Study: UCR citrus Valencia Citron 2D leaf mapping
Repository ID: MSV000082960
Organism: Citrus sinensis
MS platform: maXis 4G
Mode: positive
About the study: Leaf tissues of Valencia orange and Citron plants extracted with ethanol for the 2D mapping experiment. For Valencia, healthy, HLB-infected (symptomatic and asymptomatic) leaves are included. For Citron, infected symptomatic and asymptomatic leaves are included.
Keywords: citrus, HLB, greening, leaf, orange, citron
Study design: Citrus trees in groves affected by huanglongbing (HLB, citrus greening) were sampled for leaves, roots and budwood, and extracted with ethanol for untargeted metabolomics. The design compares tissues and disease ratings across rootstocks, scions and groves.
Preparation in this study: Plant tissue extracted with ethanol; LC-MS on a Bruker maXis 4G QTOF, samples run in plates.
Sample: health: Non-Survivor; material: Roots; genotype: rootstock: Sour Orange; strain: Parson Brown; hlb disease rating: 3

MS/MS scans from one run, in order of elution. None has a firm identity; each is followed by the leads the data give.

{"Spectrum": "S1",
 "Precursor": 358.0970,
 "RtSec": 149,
 "ions": [[105.0734,4,"C5H13S+"],[147.0385,5],[159.0946,4],[161.0236,6,"C9H5O3+"],[175.0398,11,"C10H7O3+"],[177.0544,100,"C10H9O3+"],[178.0584,14],[181.0545,4],[195.0607,5],[219.0644,27,"C12H11O4+"],[220.0715,5],[227.0643,4],[237.0771,57],[238.0759,7,"C8H16NO5S+"],[241.1702,7],[286.0666,7],[349.0693,6],[354.9391,4]]}
Interpretation: Tentative composition C15H20NO7S+.

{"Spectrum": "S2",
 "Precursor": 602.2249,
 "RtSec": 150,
 "ions": [[147.0459,2],[175.0625,2],[189.0811,3],[190.0877,12,"C11H12NO2+"],[207.0671,3],[216.1032,5,"C13H14NO2+"],[234.1133,77,"C13H16NO3+"],[235.1179,11],[345.2428,3],[396.1686,18,"C19H26NO8+"],[397.1613,2],[602.2246,100,"C30H36NO12+ precursor"]]}
Interpretation: Tentative composition C30H36NO12+.

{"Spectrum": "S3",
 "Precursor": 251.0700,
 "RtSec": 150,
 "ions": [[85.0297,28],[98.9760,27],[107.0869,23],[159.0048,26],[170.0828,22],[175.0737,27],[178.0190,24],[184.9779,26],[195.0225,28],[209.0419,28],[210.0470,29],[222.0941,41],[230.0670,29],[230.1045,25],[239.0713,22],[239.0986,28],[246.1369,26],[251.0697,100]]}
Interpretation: Tentative composition C14H12NaO3+. Another ion of the same compound would help confirm this. Much of the strong signal is not assigned to this ion.

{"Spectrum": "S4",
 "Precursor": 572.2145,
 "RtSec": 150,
 "ions": [[127.0394,4,"C6H7O3+"],[145.0509,5],[158.9949,4],[175.0646,11],[177.0547,9,"C10H9O3+"],[189.0827,6],[190.0856,12,"C11H12NO2+"],[191.0937,4],[207.0628,8],[214.0973,8],[234.1122,100,"C13H16NO3+"],[235.1158,23],[321.0601,5,"C15H13O8+"],[396.1696,24],[397.1717,8],[407.1742,4],[462.1298,4],[572.2125,88,"C29H34NO11+ precursor"]]}
Interpretation: Tentative composition C29H34NO11+.

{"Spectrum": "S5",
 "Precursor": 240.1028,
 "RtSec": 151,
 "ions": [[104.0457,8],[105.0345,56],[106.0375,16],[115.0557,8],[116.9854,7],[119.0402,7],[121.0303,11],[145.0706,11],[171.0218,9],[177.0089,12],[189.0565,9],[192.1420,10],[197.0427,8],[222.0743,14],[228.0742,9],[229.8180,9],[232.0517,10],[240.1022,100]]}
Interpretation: Ranked ion formulas (unconfirmed): C15H14NO2+ (16% of fragment height).

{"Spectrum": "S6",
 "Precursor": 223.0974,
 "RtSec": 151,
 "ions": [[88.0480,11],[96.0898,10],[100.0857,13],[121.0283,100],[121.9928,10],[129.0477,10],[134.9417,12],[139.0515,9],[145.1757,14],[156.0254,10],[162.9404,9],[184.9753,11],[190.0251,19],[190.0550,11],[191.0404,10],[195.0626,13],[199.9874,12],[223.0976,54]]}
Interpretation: Composition C12H15O4+; not identified further. A better scan would help confirm this.

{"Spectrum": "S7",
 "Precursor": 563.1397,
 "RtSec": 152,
 "ions": [[145.1059,3],[147.0445,13,"C9H7O2+"],[152.0695,7],[175.0399,19,"C10H7O3+"],[177.0540,4,"C10H9O3+"],[189.0964,3],[207.0653,100,"C11H11O4+"],[208.0685,11],[219.1384,3],[247.1330,19,"C15H19O3+"],[248.1388,6],[250.9978,3],[259.0963,4],[265.1497,4],[337.1059,6,"C20H17O5+"],[409.1891,6],[560.1726,3],[560.2343,8]]}
Interpretation: C26H27O14+; most likely C26H26O14 as [M+H]+. No structure assigned.
Candidates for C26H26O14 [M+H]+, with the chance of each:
COc1cc(C=CC(=O)C(O)(C(=O)O)C(O)(C(=O)O)C(=O)C=Cc2cc(OC)c(O)c(OC)c2)cc(OC)c1O (9%)
COc1cc(C=CC(=O)OC(C(=O)O)C(OC(=O)C=Cc2cc(OC)c(O)c(OC)c2)C(=O)O)cc(OC)c1O (in silico) (8%)
not listed (83%)

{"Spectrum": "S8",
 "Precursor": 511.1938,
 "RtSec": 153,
 "ions": [[134.0622,3],[175.1134,2],[197.0968,2,"C14H13O+"],[299.1335,2,"C11H23O9+"],[337.1718,2],[371.1933,1],[397.1646,8],[398.1721,2],[415.1761,7],[427.2076,2],[467.2043,4,"C25H32NaO7+"],[471.1990,11],[472.1988,4],[473.2083,2],[493.1821,6,"C26H30NaO8+"],[494.1895,3],[499.1757,2],[511.1938,100,"C26H32NaO9+ precursor"]]}
Interpretation: Tentative composition C26H32NaO9+.
Candidates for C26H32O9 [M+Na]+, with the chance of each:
Ichangin, CC(C)(O)C1CC(=O)C2(C)C(CCC3(C)C(c4ccoc4)OC(=O)C4OC432)C12COC(=O)CC2O (20%)
CC1(C)OC(=O)CC(O)C2(C)C1CC(=O)C1(C)C2C(O)CC2(C)C(c3ccoc3)OC(=O)C3OC321 (10%)
not listed (70%)

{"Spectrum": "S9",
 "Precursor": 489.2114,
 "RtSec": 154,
 "ions": [[97.0276,14,"C5H5O2+"],[105.0333,25,"C7H5O+"],[145.0620,12],[147.0817,14,"C10H11O+"],[149.0979,12],[161.0610,17,"C10H9O2+"],[240.1015,100],[241.1068,26],[287.1685,13],[305.1767,33,"C18H25O4+"],[337.1782,11,"C22H25O3+"],[375.1753,20],[377.1667,18],[397.2028,11,"C24H29O5+"],[425.1969,26,"C25H29O6+"],[471.1996,30,"C26H31O8+"],[472.2124,16],[489.2119,81,"C26H33O9+ precursor"]]}
Interpretation: Tentative composition C26H33O9+.
Candidates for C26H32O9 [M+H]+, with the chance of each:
Ichangin, CC(C)(O)C1CC(=O)C2(C)C(CCC3(C)C(c4ccoc4)OC(=O)C4OC432)C12COC(=O)CC2O (4%)
isolimonoic acid, CC1(C)OCC2(C(O)CC(=O)O)C1CC(=O)C1(C)C2CCC2(C)C(c3ccoc3)OC(=O)C3OC321 (4%)
Limonoate A-ring-lactone, CC1(C)OC2CC(=O)OCC23C1CC(=O)C1(C)C3CCC(C)(C(O)c2ccoc2)C12OC2C(=O)O (3%)
not listed (89%)

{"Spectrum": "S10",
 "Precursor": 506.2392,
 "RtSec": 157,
 "ions": [[127.0402,28,"C6H7O3+"],[159.1173,24,"C12H15+"],[161.0620,88],[161.1360,20],[177.0519,23],[207.0707,27],[215.1078,23,"C14H15O2+"],[229.0890,31],[258.1127,100,"C15H16NO3+"],[259.0964,32,"C15H15O4+"],[359.1551,23],[375.1812,75,"C21H27O6+"],[407.1828,21,"C25H27O5+"],[425.1934,41,"C25H29O6+"],[426.1989,33],[427.2105,20,"C25H31O6+"],[471.1974,95,"C26H31O8+"],[472.2007,31]]}
Interpretation: Tentative composition C26H36NO9+. A better scan would help confirm this.

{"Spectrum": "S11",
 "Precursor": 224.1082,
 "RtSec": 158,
 "ions": [[89.0365,5],[105.0350,29],[116.0479,16,"C8H6N+"],[119.0838,5],[121.0343,7],[121.0641,60,"C8H9O+"],[122.0695,13],[134.0605,100,"C8H8NO+"],[135.0106,6],[135.0630,11],[136.0725,8],[152.1067,27,"C9H14NO+"],[178.9802,5],[184.9724,8],[195.0549,7],[199.9961,11],[207.1380,8],[224.1095,48,"C12H18NOS+ precursor"]]}
Interpretation: C12H18NOS+; most likely C12H17NOS as [M+H]+. No structure assigned. A better scan would help confirm this.

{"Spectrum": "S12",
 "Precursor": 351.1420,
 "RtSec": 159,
 "ions": [[126.9991,18,"C3H4NaO4+"],[147.0472,6],[187.0728,6,"C10H12NaO2+"],[202.0634,5],[206.0645,5],[228.1135,5],[247.1304,40],[248.1331,9],[259.0934,7,"C13H16NaO4+"],[261.0617,7],[265.1441,8,"C15H21O4+"],[289.0533,6],[306.3367,5],[307.0645,10],[308.0757,5],[320.9053,5],[349.1342,13],[351.1445,100,"C16H24NaO7+ precursor"]]}
Interpretation: C16H24NaO7+; most likely C16H24O7 as [M+Na]+. No structure assigned. A better scan would help confirm this.

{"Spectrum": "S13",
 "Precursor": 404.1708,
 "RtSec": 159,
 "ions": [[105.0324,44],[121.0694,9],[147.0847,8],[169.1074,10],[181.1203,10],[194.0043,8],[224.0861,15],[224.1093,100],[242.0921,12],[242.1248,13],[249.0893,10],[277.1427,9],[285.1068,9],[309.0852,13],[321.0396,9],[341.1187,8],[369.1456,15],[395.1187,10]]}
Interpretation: Composition C21H26NO7+; not identified further. A better scan would help confirm this. Much of the strong signal is not assigned to this ion.

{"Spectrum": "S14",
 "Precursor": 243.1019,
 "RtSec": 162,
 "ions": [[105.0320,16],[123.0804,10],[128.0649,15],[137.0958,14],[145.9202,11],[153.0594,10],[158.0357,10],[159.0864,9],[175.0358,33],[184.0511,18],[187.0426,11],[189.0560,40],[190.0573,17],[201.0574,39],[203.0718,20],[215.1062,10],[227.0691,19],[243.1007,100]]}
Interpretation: Composition C15H15O3+; not identified further.

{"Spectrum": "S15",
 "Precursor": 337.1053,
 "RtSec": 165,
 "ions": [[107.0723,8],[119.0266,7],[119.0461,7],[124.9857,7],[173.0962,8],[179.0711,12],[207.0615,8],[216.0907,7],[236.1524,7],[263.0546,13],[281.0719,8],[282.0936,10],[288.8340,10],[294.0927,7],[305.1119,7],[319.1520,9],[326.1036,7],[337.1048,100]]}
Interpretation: Tentative composition C18H18NaO5+. A better scan would help confirm this.

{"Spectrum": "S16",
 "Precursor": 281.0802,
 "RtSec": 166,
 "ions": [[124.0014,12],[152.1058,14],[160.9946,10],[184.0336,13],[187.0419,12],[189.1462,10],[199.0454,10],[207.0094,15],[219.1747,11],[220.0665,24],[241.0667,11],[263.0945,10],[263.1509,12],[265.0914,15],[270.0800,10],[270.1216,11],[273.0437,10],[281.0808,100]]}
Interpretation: Tentative composition C15H14NaO4+. Another ion of the same compound would help confirm this. Much of the strong signal is not assigned to this ion.

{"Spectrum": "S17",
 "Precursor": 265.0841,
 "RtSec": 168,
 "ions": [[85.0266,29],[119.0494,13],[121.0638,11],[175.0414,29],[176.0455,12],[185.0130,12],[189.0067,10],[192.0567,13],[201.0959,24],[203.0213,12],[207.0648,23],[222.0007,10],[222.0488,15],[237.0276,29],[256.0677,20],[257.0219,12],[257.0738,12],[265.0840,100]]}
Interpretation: Tentative composition C15H14NaO3+. Another ion of the same compound would help confirm this. Much of the strong signal is not assigned to this ion.

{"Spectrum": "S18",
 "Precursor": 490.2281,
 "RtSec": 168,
 "ions": [[85.0287,10,"C4H5O2+"],[129.0542,18,"C6H9O3+"],[147.0451,11,"C9H7O2+"],[147.0661,24,"C6H11O4+"],[175.0395,28,"C10H7O3+"],[207.0659,100,"C11H11O4+"],[208.0686,11],[229.0874,4],[237.0317,9],[305.0814,7],[309.1208,6],[337.1097,16,"C13H21O10+"],[351.1109,7],[355.1182,4],[369.1196,22],[370.1275,6],[383.1042,4],[409.1120,8]]}
Interpretation: Tentative composition C22H36NO11+. Another ion of the same compound would help confirm this.

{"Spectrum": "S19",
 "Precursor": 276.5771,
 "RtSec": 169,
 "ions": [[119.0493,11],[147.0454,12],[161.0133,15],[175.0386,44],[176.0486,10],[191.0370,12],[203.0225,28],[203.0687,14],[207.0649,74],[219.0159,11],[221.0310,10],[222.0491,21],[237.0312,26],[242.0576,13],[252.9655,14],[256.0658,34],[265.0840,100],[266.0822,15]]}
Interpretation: Unassigned.

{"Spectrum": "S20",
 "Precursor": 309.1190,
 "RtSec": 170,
 "ions": [[75.0445,14,"C3H7O2+"],[85.0280,60,"C4H5O2+"],[86.0297,9],[97.0295,12,"C5H5O2+"],[127.0380,10,"C6H7O3+"],[129.0550,38,"C6H9O3+"],[147.0652,100,"C6H11O4+"],[148.0685,13],[175.0408,13],[188.0788,8],[197.0741,7],[202.0567,8],[203.0475,7],[219.0226,10],[247.0824,10,"C10H15O7+"],[296.0745,7],[298.0611,7],[309.1191,13,"C12H21O9+ precursor"]]}
Interpretation: C12H21O9+; most likely C12H20O9 as [M+H]+. No structure assigned.
Candidates, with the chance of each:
OCC1OC(OC2C3COC2C(O)CO3)C(O)C(O)C1O as [M+H]+ (15%)
Neohesperidose, CC1OC(OC2C(O)OC(CO)C(O)C2O)C(O)C(O)C1O as [M+H-H2O]+ (14%)
CC1(C(=O)O)OC1CCOC1OC(CO)C(O)C(O)C1O as [M+H]+ (4%)
not listed (67%)

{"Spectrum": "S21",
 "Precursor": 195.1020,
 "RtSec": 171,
 "ions": [[89.0590,1],[131.0475,3],[132.0527,2],[135.0401,2],[135.0803,9,"C9H11O+"],[139.0383,6,"C7H7O3+"],[145.0739,2],[154.0628,57],[155.0638,4],[161.0410,3],[163.0760,56,"C10H11O2+"],[164.0812,2],[167.0660,2],[170.0418,5],[179.0423,3],[180.0776,3],[193.0608,6],[195.1017,100,"C11H15O3+ precursor"]]}
Interpretation: [M+H]+ of C11H14O3; best candidate, uncertain: Methoxyeugenol, C=CCc1cc(OC)c(O)c(OC)c1.
Candidates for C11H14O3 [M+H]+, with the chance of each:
Methoxyeugenol, C=CCc1cc(OC)c(O)c(OC)c1 (53%)
not listed (47%)

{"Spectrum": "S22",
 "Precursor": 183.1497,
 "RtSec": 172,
 "ions": [[131.9698,3],[156.1384,100,"C9H18NO+"],[157.1416,13],[158.9687,5],[159.0494,4],[159.9666,7],[160.0374,3],[162.0090,3],[168.0388,4],[170.0421,3],[174.0083,2],[176.9801,6],[183.1507,63,"C10H19N2O+ precursor"]]}
Interpretation: C10H19N2O+; most likely C10H18N2O as [M+H]+. No structure assigned. A better scan would help confirm this.

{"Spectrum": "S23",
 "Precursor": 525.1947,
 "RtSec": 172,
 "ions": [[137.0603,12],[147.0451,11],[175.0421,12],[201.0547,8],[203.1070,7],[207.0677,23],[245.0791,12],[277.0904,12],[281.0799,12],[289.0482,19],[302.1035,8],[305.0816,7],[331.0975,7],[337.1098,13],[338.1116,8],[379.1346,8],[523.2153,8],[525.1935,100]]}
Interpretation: Tentative composition C25H33O12+. A better scan would help confirm this.

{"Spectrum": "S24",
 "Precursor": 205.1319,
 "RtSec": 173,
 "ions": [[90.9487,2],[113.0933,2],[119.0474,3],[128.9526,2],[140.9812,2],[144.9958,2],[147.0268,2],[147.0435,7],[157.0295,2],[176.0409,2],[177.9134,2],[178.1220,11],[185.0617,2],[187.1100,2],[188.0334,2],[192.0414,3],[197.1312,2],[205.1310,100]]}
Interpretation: Tentative composition C10H18N2NaO+. A better scan would help confirm this.

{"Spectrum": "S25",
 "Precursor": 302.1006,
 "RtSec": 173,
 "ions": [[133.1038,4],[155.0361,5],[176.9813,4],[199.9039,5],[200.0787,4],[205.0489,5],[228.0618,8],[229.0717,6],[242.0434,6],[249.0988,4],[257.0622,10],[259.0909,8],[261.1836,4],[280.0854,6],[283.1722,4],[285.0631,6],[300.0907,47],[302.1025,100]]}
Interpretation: Composition C14H17NNaO5+; not identified further. Another ion of the same compound would help confirm this.
